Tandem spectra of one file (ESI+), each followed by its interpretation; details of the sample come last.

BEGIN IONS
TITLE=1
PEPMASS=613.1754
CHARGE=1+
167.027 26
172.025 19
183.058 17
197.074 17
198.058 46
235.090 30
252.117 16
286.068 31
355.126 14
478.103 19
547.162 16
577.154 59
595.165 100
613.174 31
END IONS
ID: Ranked ion formulas (unconfirmed): C28H32ClF2N2O9+ (score 0.32, explains 100%); C27H32F2N2O10P+ (score 0.32, explains 97%). Low-mass fragments fit 172.025 C6H6NO5+. It comes off at 408 s.

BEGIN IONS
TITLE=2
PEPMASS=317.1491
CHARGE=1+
80.948 7
81.070 5 C6H9+
82.946 4
95.086 6 C7H11+
131.086 4
159.117 4
215.082 5 C12H11N2O2+
229.134 9 C14H17N2O+
243.113 25 C14H15N2O2+
257.129 49 C15H17N2O2+
285.073 4
285.123 100 C16H17N2O3+
299.166 4
299.200 11
END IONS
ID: C17H21N2O4+; most likely C17H20N2O4 as [M+H]+. No structure assigned. Confidence 0.81. It comes off at 413 s.

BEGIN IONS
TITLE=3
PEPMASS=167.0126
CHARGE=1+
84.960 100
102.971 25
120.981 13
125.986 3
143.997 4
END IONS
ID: Probably not a sample metabolite as such: calcium adduct ion, CaC5H7N2O2+. Confidence 0.89. It comes off at 413 s.

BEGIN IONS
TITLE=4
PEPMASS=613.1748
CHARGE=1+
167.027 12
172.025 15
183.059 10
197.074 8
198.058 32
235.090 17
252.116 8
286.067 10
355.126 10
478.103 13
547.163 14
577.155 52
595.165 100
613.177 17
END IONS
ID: Ranked ion formulas (unconfirmed): C32H29N4O7S+ (score 0.27, explains 94%). Losses from the precursor: H2O to 595.165, 2 H2O to 577.155. Low-mass fragments fit 172.025 C6H6NO5+. It comes off at 414 s.

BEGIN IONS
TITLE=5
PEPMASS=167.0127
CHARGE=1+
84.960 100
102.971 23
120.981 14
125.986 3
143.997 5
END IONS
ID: Reads as inorganic or metal-containing ion. Confidence 0.80. It comes off at 418 s.

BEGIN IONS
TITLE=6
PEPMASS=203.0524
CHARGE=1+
80.948 1
82.945 1
94.042 1
97.011 4 C5H5S+
109.011 5 C6H5S+
125.006 33 C6H5OS+
143.085 1
161.096 1
185.042 5 C12H9S+
186.050 50 C12H10S+•
203.052 100 precursor
END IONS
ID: Tentatively Diphenylsulfoxide, [O-][S+](c1ccccc1)c1ccccc1 (C12H10OS, [M+H]+). Class: Benzene and substituted derivatives. Confidence 0.65. It comes off at 419 s.
Possible structures for C12H10OS [M+H]+ (probability): 65% Diphenylsulfoxide, [O-][S+](c1ccccc1)c1ccccc1 | 35% other

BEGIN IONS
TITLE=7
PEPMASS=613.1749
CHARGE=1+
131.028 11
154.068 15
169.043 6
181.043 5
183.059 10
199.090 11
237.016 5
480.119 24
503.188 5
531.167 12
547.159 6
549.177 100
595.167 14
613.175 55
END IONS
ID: Ranked ion formulas (unconfirmed): C35H28F3N2O3S+ (score 0.50, explains 100%). Losses from the precursor: H2O to 595.167. It comes off at 426 s.

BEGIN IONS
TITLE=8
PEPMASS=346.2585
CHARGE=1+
79.055 24 C6H7+
81.070 22 C6H9+
91.055 33 C7H7+
93.070 21 C7H9+
119.086 26 C9H11+
121.101 100 C9H13+
133.101 24 C10H13+
147.117 25 C11H15+
157.101 37 C12H13+
161.096 22 C11H13O+
175.112 38 C12H15O+
177.127 30 C12H17O+
193.122 47
275.201 42 C18H27O2+
END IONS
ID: C18H36NO5+; most likely C18H32O5 as [M+NH4]+. No structure assigned. Confidence 0.97. It comes off at 426 s.

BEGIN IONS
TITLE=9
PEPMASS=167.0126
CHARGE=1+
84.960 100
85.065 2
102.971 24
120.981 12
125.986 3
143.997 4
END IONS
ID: Probably not a sample metabolite as such: calcium adduct ion, CaC5H7N2O2+. Confidence 0.89. It comes off at 432 s.

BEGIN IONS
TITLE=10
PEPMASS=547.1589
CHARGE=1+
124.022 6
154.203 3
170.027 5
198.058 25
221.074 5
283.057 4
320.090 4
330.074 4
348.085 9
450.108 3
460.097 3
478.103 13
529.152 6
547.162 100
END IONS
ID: Ranked ion formulas (unconfirmed): C22H31N2O12S+ (score 0.12, explains 76%). It comes off at 438 s.

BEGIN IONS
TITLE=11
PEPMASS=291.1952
81.070 35 C6H9+
93.070 27 C7H9+
95.086 25 C7H11+
105.070 29 C8H9+
109.065 26 C7H9O+
119.086 24 C9H11+
131.086 24 C10H11+
135.081 39 C9H11O+
145.101 29 C11H13+
235.094 24
263.089 67
273.074 34
273.185 49 C18H25O2+
291.195 100 precursor
END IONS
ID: Composition C18H27O3+; not identified further. Confidence 1.00. It comes off at 443 s.

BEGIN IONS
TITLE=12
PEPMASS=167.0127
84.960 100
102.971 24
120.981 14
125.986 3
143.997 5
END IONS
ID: Reads as inorganic or metal-containing ion. Confidence 0.80. It comes off at 462 s.

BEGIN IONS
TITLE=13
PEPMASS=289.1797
90.977 100
93.070 19 C7H9+
95.086 26 C7H11+
107.086 15 C8H11+
121.065 25 C8H9O+
135.080 28 C9H11O+
137.096 45 C9H13O+
145.101 18 C11H13+
153.091 22 C9H13O2+
205.122 15 C13H17O2+
220.934 37
231.138 17 C15H19O2+
271.169 17 C18H23O2+
289.180 39 precursor
END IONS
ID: C18H25O3+; most likely C18H24O3 as [M+H]+. No structure assigned. Confidence 0.82. It comes off at 465 s.
Possible structures for C18H24O3 [M+H]+ (probability): 9% CC(=O)C=CC=C(C)C=CC1=C(C)C(=O)C(O)CC1(C)C | 6% CC(C=CC1(O)C(C)=C(C2CC2)C(=O)CC1(C)C)=CC=O | 85% other

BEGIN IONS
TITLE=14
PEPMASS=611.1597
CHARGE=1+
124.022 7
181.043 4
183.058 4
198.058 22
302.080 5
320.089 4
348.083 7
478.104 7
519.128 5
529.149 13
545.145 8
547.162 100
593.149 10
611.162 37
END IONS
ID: No annotation. It comes off at 466 s.

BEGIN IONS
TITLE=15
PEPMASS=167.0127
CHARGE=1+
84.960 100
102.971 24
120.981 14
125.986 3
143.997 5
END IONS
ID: Reads as inorganic or metal-containing ion. Confidence 0.80. It comes off at 467 s.

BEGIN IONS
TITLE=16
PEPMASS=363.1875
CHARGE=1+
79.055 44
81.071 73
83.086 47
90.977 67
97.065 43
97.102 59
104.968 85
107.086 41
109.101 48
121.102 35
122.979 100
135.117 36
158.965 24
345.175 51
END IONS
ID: Low-mass fragments fit 135.117 C10H15+, 121.102 C9H13+, 109.101 C8H13+, 107.086 C8H11+, 97.102 C7H13+, 97.065 C6H9O+. It comes off at 470 s.

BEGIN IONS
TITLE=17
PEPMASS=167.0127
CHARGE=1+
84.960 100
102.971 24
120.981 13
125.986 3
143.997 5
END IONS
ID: Reads as inorganic or metal-containing ion. Confidence 0.80. It comes off at 480 s.

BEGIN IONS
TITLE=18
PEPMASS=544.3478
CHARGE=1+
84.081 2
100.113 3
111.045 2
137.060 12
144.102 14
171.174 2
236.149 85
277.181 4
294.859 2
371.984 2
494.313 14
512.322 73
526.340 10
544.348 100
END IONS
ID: Losses from the precursor: CH4O to 512.322. Low-mass fragments fit 144.102 C7H14NO2+, 137.060 C8H9O2+. It comes off at 485 s.

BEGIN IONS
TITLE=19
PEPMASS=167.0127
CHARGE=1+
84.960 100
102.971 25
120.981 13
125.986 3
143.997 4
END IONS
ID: Reads as inorganic or metal-containing ion. Confidence 0.80. It comes off at 485 s.

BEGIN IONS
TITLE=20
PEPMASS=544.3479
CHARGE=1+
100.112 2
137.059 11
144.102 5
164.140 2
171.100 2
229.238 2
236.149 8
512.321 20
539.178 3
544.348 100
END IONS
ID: Low-mass fragments fit 164.140 C6H18N3O2+, 144.102 C7H14NO2+, 100.112 C6H14N+. It comes off at 490 s.

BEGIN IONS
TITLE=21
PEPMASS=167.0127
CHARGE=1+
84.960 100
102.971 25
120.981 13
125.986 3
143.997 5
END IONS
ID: Reads as inorganic or metal-containing ion. Confidence 0.80. It comes off at 492 s.

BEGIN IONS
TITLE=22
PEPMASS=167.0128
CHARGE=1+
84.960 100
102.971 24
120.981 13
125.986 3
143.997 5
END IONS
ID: Reads as inorganic or metal-containing ion. Confidence 0.80. It comes off at 502 s.

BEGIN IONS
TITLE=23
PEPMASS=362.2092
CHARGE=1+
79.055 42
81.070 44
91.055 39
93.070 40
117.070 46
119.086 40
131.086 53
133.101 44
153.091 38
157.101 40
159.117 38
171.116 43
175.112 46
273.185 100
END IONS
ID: Ranked ion formulas (unconfirmed): C17H33NO5P+ (score 0.54, explains 95%). Top candidate: [M+H]+ of C17H32NO5P. Under C17H33NO5P+: peaks explained: 175.112 C12H15O+, 171.116 C13H15+, 159.117 C12H15+, 157.101 C12H13+, 153.091 C9H13O2+, 133.101 C10H13+, 131.086 C10H11+, 119.086 C9H11+, 117.070 C9H9+, 93.070 C7H9+, 91.055 C7H7+, 81.070 C6H9+, 79.055 C6H7+. It comes off at 503 s.

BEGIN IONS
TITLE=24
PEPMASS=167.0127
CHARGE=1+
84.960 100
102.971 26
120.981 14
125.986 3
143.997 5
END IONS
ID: Reads as inorganic or metal-containing ion. Confidence 0.80. It comes off at 510 s.

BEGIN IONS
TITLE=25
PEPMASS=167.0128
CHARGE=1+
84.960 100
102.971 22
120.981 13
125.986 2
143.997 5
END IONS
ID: Reads as inorganic or metal-containing ion. Confidence 0.80. It comes off at 517 s.

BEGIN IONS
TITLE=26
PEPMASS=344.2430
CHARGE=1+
95.086 3
107.086 5 C8H11+
137.060 27 C8H9O2+
175.149 3
185.133 3
203.143 5
213.128 7 C15H17O+
221.152 4
231.138 3
249.149 36 C15H21O3+
267.159 100 C15H23O4+
285.115 3
303.129 3
END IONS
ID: C18H34NO5+; most likely C18H30O5 as [M+NH4]+. No structure assigned. Confidence 0.85. It comes off at 529 s.

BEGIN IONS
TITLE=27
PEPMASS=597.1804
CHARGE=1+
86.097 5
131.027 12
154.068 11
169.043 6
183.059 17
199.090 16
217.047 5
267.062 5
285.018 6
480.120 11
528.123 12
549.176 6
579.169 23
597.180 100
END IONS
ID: Low-mass fragments fit 86.097 C5H12N+. It comes off at 534 s.

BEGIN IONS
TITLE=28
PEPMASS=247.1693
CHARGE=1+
91.055 26 C7H7+
95.086 34 C7H11+
105.070 27 C8H9+
119.086 35 C9H11+
124.087 92
131.086 40 C10H11+
133.101 35 C10H13+
145.101 43 C11H13+
169.101 33 C13H13+
187.112 27 C13H15O+
187.148 76 C14H19+
211.148 39 C16H19+
229.159 42 C16H21O+
247.169 100 precursor
END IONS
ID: Composition C16H23O2+; not identified further. Confidence 1.00. It comes off at 539 s.

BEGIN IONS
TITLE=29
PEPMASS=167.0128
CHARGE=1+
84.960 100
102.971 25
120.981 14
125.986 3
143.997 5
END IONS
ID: Reads as inorganic or metal-containing ion. Confidence 0.80. It comes off at 539 s.

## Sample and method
Source given for the study: environmental samples
Mass spectrometer: Q Exactive
Preparation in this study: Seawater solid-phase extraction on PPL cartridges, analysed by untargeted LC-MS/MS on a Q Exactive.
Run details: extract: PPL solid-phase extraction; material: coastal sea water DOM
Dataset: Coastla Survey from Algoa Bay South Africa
